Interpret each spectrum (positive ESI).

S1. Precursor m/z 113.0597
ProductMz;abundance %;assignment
55.0184;100;C3H3O+
58.0655;3;
70.0654;3;
71.9296;8;
71.9405;6;
72.9374;51;
90.9478;29;
96.0809;7;
108.9583;8;
113.0597;18;C6H9O2+ (precursor)
ID: Likely formula C6H8O2 ([M+H]+, ion C6H9O2+). This scan alone may not settle the call. Retention 283 s.
Structure candidates for C6H8O2 [M+H]+, most likely first: 2-(Methoxymethyl)furan, COCc1ccco1 0.15; 4-methoxy-4H-pyran, COC1C=COC=C1 0.04; 3-methoxy-2-methylfuran, COc1ccoc1C 0.03; other 0.78

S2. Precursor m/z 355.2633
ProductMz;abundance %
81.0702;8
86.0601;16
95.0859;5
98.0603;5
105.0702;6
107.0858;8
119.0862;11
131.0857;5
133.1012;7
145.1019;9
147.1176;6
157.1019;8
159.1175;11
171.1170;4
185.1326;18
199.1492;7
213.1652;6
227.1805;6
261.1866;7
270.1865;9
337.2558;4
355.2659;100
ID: Low-mass fragments fit 171.1170 C13H15+, 133.1012 C10H13+, 131.0857 C10H11+, 107.0858 C8H11+, 105.0702 C8H9+, 98.0603 C5H8NO+, 95.0859 C7H11+, 86.0601 C4H8NO+, 81.0702 C6H9+. Retention 286 s.

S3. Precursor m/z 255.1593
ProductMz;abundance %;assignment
57.0704;10;C4H9+
95.0853;4;
109.1012;13;C8H13+
125.0958;5;C8H13O+
135.0810;4;C9H11O+
137.0958;8;C9H13O+
139.0751;13;C8H11O2+
149.1325;9;C11H17+
151.1479;10;C11H19+
153.0911;3;
167.1429;6;C11H19O+
193.1584;3;
195.1378;100;C12H19O2+
223.1176;12;
255.1579;5;C14H23O4+ (precursor)
ID: Likely formula C14H22O4 ([M+H]+, ion C14H23O4+). Retention 289 s.

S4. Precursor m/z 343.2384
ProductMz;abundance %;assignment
70.0653;4;C4H8N+
86.0602;15;C4H8NO+
98.0601;53;C5H8NO+
119.0856;11;C9H11+
145.1014;14;C11H13+
154.1223;5;C9H16NO+
171.1491;6;C9H19N2O+
173.1324;38;C13H17+
178.0481;3;
258.1853;79;C17H24NO+
343.2379;100;C21H31N2O2+ (precursor)
ID: Tentative composition C21H31N2O2+. This scan alone may not settle the call. Retention 292 s.

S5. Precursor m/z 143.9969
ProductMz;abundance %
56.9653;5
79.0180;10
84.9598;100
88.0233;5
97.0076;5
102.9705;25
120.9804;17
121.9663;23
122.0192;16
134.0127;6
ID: Reads as inorganic or metal-containing ion. Retention 292 s.

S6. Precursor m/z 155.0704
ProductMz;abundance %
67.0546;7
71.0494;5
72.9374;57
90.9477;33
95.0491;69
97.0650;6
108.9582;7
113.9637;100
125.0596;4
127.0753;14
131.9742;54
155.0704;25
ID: Ion formula C8H11O3+; adduct and structure open. Some main peaks are unassigned, so the spectrum may be mixed. Retention 294 s.

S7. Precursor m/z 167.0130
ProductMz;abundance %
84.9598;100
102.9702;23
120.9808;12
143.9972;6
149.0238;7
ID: Reads as inorganic or metal-containing ion. Retention 294 s.

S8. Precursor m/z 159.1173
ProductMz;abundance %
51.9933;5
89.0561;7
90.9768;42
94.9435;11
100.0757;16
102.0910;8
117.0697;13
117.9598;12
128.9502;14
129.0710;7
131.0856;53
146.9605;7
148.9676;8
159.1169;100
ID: Ion formula C12H15+; adduct and structure open. This scan alone may not settle the call. Retention 295 s.

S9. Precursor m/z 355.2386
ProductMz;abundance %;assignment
86.0601;12;C4H8NO+
98.0600;55;C5H8NO+
98.0963;7;C6H12N+
101.0597;4;
105.0699;4;
112.0756;22;C6H10NO+
119.0854;5;C9H11+
124.0757;96;C7H10NO+
129.0698;7;C10H9+
131.0855;6;C10H11+
138.0913;4;
143.0852;4;C11H11+
145.1009;4;C11H13+
157.1011;17;C12H13+
159.1168;100;C12H15+
185.1324;80;C14H17+
209.1285;19;C11H17N2O2+
213.1634;5;C16H21+
254.2021;5;
255.2103;7;C19H27+
270.1853;18;C18H24NO+
355.2334;12;
ID: Tentative composition C22H31N2O2+. This scan alone may not settle the call. Retention 295 s.

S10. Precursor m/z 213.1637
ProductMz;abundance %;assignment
73.0648;21;
81.0700;5;C6H9+
88.0758;8;
93.0699;9;C7H9+
95.0856;10;C7H11+
105.0697;11;C8H9+
107.0857;10;C8H11+
109.0283;6;
109.1017;5;C8H13+
119.0855;14;C9H11+
129.0694;4;C10H9+
131.0852;6;C10H11+
133.1012;8;C10H13+
139.0389;10;
141.0549;20;
143.0856;8;C11H11+
145.1012;9;C11H13+
157.1010;21;C12H13+
159.1170;7;C12H15+
171.1169;17;C13H15+
185.1326;5;C14H17+
213.1640;100;C16H21+ (precursor)
ID: Ion formula C16H21+; adduct and structure open. Retention 298 s.

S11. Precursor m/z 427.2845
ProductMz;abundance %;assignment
81.0701;6;C6H9+
95.0856;8;C7H11+
107.0856;5;C8H11+
109.1012;6;C8H13+
121.0651;9;C8H9O+
131.0855;5;C10H11+
141.0903;5;C8H13O2+
149.0958;8;C10H13O+
187.1483;6;C14H19+
195.1017;13;C11H15O3+
269.1897;13;C19H25O+
309.0005;5;
315.2300;6;
353.2469;11;C24H33O2+
356.2669;20;
371.2578;21;C24H35O3+
374.2767;5;
381.2769;7;
391.2633;17;C27H35O2+
399.2882;16;C26H39O3+
409.2744;46;C27H37O3+
427.2846;100;C27H39O4+ (precursor)
ID: Tentative composition C27H39O4+. Retention 300 s.
Structure candidates for C27H38O4 [M+H]+, most likely first: CC1COC2(OC3CC4C5CC(=O)C6CC=CCC6(C)C5CCC4(C)C3C2C)C(=O)C1 0.26; other 0.74

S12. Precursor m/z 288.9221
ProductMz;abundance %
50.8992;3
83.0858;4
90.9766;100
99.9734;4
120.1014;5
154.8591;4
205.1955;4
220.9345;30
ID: Reads as inorganic or metal-containing ion. This scan alone may not settle the call. Retention 305 s.

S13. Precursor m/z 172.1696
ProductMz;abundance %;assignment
50.0191;1;
57.0703;7;C4H9+ (*CCCC)
69.0701;1;C5H9+
71.0859;4;C5H11+ (*CCCCC)
74.0603;5;C3H8NO+
85.1014;2;C6H13+ (*CCCCCC)
88.0757;24;C4H10NO+ (*CCCC(N)=O)
100.0758;1;C5H10NO+ (*CCCCC(N)=O)
102.0913;14;C5H12NO+ (*CCCCC(N)=O)
109.1010;2;C8H13+
116.1071;3;C6H14NO+ (*CCCCCC(N)=O)
122.0188;2;
125.9611;1;
148.9772;4;
149.9396;2;
150.0142;3;
172.1695;100;C10H22NO+ (precursor)
ID: Likely Decanamide, CCCCCCCCCC(N)=O (C10H21NO, [M+H]+). Likely class: Fatty Acyls. Retention 308 s.
Structure candidates for C10H21NO [M+H]+, most likely first: Decanamide, CCCCCCCCCC(N)=O 0.72; other 0.28

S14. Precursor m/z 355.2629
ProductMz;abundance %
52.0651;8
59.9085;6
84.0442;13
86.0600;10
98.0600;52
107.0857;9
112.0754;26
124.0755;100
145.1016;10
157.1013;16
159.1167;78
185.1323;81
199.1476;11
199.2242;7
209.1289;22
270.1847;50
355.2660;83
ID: Low-mass fragments fit 159.1167 C12H15+, 157.1013 C12H13+, 145.1016 C11H13+, 124.0755 C7H10NO+, 112.0754 C6H10NO+, 107.0857 C8H11+, 98.0600 C5H8NO+, 86.0600 C4H8NO+, 84.0442 C4H6NO+. Retention 309 s.

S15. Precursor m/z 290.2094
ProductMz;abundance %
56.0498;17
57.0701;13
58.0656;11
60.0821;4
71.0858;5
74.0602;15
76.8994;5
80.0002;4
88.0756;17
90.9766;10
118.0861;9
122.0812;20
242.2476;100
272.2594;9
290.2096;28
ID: Low-mass fragments fit 122.0812 C4H12NO3+, 118.0861 C5H12NO2+, 88.0756 C4H10NO+, 74.0602 C3H8NO+, 58.0656 C3H8N+, 57.0701 C4H9+, 56.0498 C3H6N+. Retention 310 s.

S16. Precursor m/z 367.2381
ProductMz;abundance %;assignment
70.0655;7;C4H8N+
84.0444;20;C4H6NO+
98.0600;51;C5H8NO+
110.0596;6;C6H8NO+
119.0855;18;C9H11+
124.0758;5;C7H10NO+
126.0913;70;C7H12NO+
136.0750;5;C8H10NO+
138.0912;13;C8H12NO+
143.0855;8;C11H11+
145.1012;33;C11H13+
150.0912;18;C9H12NO+
157.1016;6;C12H13+
171.1162;7;C13H15+
183.1167;11;C14H15+
185.1326;8;C14H17+
199.1479;17;C15H19+
230.1539;9;C15H20NO+
242.1522;5;
282.1848;100;C19H24NO+
367.2374;20;C23H31N2O2+ (precursor)
ID: Tentative composition C23H31N2O2+. Retention 313 s.

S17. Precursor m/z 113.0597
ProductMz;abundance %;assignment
55.0183;100;C3H3O+
58.0655;3;
71.9296;4;
71.9404;5;
72.9373;38;
90.9476;25;
96.0808;4;
108.9583;7;
113.0596;14;C6H9O2+ (precursor)
ID: Ion formula C6H9O2+; adduct and structure open. This scan alone may not settle the call. Retention 314 s.
Structure candidates for C6H10O3 [M+H-H2O]+, most likely first: 2-hydroxypropyl prop-2-enoate, C=CC(=O)OCC(C)O 0.08; 3-hydroxypropyl prop-2-enoate, C=CC(=O)OCCCO 0.03; other 0.89

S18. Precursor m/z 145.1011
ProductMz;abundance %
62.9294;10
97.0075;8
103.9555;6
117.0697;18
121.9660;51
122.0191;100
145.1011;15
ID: Ion formula C11H13+; adduct and structure open. This scan alone may not settle the call. Some main peaks are unassigned, so the spectrum may be mixed. Retention 315 s.

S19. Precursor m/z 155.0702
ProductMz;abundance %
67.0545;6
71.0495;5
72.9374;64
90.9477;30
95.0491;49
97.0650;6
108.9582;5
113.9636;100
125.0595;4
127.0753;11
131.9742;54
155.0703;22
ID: Ion formula C8H11O3+; adduct and structure open. Some main peaks are unassigned, so the spectrum may be mixed. Retention 317 s.

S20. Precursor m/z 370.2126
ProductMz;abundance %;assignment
66.9141;4;
96.0823;4;
179.2294;4;
220.1304;20;C11H19NNaO2+
332.2227;4;
334.2346;100;C18H33NNaO3+
370.2108;17;C18H34ClNNaO3+ (precursor)
ID: Tentative composition C18H34ClNNaO3+. Retention 317 s.

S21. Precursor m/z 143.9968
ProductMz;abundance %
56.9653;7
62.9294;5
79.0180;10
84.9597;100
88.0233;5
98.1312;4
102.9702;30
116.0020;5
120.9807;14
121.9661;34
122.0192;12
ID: Reads as inorganic or metal-containing ion. Retention 319 s.

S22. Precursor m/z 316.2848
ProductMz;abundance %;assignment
70.0657;5;C4H8N+
87.0440;98;C4H7O2+
88.0759;14;C4H10NO+
102.0916;10;C5H12NO+
112.8898;5;
148.8227;6;
170.9871;6;
256.2631;56;C16H34NO+
297.0001;7;
316.2820;100;C18H38NO3+ (precursor)
ID: Tentatively 2-[dodecyl(2-hydroxyethyl)amino]ethyl acetate, CCCCCCCCCCCCN(CCO)CCOC(C)=O or a related isomer (C18H37NO3, [M+H]+). Retention 323 s.
Structure candidates for C18H37NO3 [M+H]+, most likely first: 2-[dodecyl(2-hydroxyethyl)amino]ethyl acetate, CCCCCCCCCCCCN(CCO)CCOC(C)=O 0.35; other 0.65

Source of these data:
Source given for the study: environmental samples
Instrument: Q Exactive
Run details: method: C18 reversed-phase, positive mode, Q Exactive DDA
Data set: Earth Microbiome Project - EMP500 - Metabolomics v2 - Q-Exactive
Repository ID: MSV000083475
